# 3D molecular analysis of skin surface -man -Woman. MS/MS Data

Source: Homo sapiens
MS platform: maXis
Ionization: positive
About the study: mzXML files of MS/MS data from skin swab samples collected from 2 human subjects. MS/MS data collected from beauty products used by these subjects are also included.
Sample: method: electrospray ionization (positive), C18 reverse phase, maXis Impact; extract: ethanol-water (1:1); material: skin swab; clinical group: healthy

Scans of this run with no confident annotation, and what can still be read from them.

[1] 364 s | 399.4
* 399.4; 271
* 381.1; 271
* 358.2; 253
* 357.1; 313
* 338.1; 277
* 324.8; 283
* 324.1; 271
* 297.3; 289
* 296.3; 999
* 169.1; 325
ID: Best ion formula, uncertain: C23H47N2O3+.

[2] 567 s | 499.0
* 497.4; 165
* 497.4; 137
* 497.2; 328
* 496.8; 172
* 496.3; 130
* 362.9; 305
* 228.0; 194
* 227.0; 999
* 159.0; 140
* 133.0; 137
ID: Reads as inorganic or metal-containing ion. (p = 0.65)

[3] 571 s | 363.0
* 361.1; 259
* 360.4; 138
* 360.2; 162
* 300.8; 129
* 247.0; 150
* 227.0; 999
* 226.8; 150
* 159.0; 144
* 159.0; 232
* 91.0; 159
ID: Reads as inorganic or metal-containing ion. (p = 0.65)

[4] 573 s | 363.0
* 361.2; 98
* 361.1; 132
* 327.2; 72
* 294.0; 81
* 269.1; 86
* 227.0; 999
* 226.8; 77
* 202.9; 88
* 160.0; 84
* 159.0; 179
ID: Reads as inorganic or metal-containing ion. A better scan would help confirm this. (p = 0.65)

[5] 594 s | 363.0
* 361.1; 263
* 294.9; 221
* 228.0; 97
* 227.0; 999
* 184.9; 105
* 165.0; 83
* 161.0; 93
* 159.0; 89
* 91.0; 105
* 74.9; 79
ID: Reads as inorganic or metal-containing ion. (p = 0.65)

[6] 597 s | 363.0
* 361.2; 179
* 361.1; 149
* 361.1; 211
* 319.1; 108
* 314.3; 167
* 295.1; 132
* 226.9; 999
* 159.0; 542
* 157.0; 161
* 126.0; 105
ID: Reads as inorganic or metal-containing ion. (p = 0.80)

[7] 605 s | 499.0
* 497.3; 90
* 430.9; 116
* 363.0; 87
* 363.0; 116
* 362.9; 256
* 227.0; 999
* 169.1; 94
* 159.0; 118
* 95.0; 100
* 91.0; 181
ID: Reads as inorganic or metal-containing ion. (p = 0.65)

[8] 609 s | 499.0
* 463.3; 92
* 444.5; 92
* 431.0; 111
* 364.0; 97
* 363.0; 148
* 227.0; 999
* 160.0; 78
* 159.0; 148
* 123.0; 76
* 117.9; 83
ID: Reads as inorganic or metal-containing ion. (p = 0.65)
